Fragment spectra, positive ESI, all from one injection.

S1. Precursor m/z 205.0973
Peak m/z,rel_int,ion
87.0426,3.15,
93.0689,2.85,
95.0501,4.19,C6H7O+
97.9910,3.24,
98.0649,2.82,
99.0442,3.86,
113.0625,4.51,
123.0784,4.77,
142.0901,3.28,
144.0794,9.44,C10H10N+ (loss of CH3NO2)
146.0617,33.81,
147.0693,3.80,
151.1083,3.05,
159.0935,4.48,
169.0863,13.60,
169.1255,3.47,
186.0849,8.53,
187.0962,5.71,
188.0703,100.00,C11H10NO2+ (loss of NH3)
189.0745,21.00,
195.0460,2.95,
205.0979,36.96,precursor
Interpretation: Likely 2-(1H-indol-3-ylmethylamino)acetic acid, O=C(O)CNCc1c[nH]c2ccccc12 (C11H12N2O2, [M+H]+). A better scan would help confirm this. Observed at 95 s.
Possible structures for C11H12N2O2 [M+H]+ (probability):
2-(1H-indol-3-ylmethylamino)acetic acid, O=C(O)CNCc1c[nH]c2ccccc12: 0.76
Tryptophan, NC(Cc1c[nH]c2ccccc12)C(=O)O: 0.11
other: 0.13

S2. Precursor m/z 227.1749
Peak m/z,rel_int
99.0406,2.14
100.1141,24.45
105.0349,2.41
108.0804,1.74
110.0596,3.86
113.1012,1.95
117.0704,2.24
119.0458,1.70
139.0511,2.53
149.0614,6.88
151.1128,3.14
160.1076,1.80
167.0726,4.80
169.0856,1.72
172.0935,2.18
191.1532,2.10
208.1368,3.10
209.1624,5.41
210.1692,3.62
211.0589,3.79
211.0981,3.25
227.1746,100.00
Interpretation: Best ion formula, uncertain: C12H23N2O2+. Observed at 100 s.

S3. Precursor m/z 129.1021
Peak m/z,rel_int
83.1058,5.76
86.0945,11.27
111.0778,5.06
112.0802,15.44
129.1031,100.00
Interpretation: C6H13N2O+; most likely C6H12N2O as [M+H]+. No structure assigned. Observed at 88 s.

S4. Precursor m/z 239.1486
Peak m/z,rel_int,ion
89.0605,24.35,C4H9O2+
93.0756,2.63,
107.0691,3.07,C4H11O3+
107.0854,1.89,C8H11+
118.0601,1.71,
119.0659,1.92,
125.0979,2.79,
129.0513,1.70,
133.0856,37.21,C6H13O3+
134.0904,4.23,
134.9980,1.68,
151.1260,2.63,
163.0752,2.43,
177.1129,19.43,C8H17O4+ (loss of C2H6O2)
181.1188,1.89,
195.1204,3.44,
203.0906,5.33,
221.1131,2.03,
223.1171,5.48,C9H19O6+ (loss of CH4)
223.1456,1.70,
224.0553,2.19,
239.1490,100.00,precursor
Interpretation: [M+H]+ of C10H22O6; a weak lead is pentaethylene glycol, OCCOCCOCCOCCOCCO or something close to it. A better scan would help confirm this. Observed at 98 s.
Possible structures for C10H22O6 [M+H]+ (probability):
pentaethylene glycol, OCCOCCOCCOCCOCCO: 0.31
other: 0.69

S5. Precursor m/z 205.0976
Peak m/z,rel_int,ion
87.0997,5.73,
88.0384,8.09,C3H6NO2+
102.0680,5.10,
117.0675,4.79,
118.0649,5.16,C8H8N+ (piece *c1c[nH]c2ccccc12)
132.0797,6.29,C9H10N+ (piece *Cc1c[nH]c2ccccc12)
139.0742,7.40,C8H11O2+ (loss of C3H2N2)
140.0856,5.04,
144.0785,6.91,
146.0604,29.49,C9H8NO+ (loss of C2H5NO)
146.0996,6.04,
147.0766,6.66,
152.0755,3.98,
168.1001,6.97,
175.0980,6.84,
186.9927,5.04,
187.1348,6.66,
188.0697,100.00,C11H10NO2+ (loss of NH3)
189.0755,6.35,
189.1062,9.70,
203.0609,6.91,
205.0975,19.79,precursor
Interpretation: Likely 2-(1H-indol-3-ylmethylamino)acetic acid, O=C(O)CNCc1c[nH]c2ccccc12 (C11H12N2O2, [M+H]+). Observed at 96 s.
Possible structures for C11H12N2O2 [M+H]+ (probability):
2-(1H-indol-3-ylmethylamino)acetic acid, O=C(O)CNCc1c[nH]c2ccccc12: 0.81
Tryptophan, NC(Cc1c[nH]c2ccccc12)C(=O)O: 0.13
other: 0.06

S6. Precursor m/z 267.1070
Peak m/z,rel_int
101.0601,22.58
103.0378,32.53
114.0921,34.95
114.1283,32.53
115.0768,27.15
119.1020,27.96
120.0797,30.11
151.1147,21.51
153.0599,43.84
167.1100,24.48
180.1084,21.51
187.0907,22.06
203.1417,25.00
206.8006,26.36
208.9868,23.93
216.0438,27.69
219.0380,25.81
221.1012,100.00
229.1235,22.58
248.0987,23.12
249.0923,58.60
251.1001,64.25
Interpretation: Precursor loses CH2O2 to 221.1012. Small ions: 114.0921 C6H12NO+, 103.0378 C4H7O3+. No formula scored well. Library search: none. Observed at 79 s.

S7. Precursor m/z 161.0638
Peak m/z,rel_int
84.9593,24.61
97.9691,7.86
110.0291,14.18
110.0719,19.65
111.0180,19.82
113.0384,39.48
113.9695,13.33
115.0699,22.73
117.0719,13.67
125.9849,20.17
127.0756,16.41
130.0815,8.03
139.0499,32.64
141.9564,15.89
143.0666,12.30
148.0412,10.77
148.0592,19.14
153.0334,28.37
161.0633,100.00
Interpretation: Precursor loses H2S to 127.0756. No formula scored well. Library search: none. Observed at 105 s.

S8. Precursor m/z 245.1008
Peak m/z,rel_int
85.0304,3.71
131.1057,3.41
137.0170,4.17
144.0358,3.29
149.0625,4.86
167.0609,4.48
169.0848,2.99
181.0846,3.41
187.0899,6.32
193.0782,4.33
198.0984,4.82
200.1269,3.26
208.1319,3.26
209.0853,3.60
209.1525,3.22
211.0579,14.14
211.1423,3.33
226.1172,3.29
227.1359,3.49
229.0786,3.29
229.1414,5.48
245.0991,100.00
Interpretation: Best ion formula, uncertain: C9H18NaO6+. This ion alone may not settle the call. Observed at 100 s.

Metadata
Species named by the depositors: Homo sapiens
Acquired on: maXis
Study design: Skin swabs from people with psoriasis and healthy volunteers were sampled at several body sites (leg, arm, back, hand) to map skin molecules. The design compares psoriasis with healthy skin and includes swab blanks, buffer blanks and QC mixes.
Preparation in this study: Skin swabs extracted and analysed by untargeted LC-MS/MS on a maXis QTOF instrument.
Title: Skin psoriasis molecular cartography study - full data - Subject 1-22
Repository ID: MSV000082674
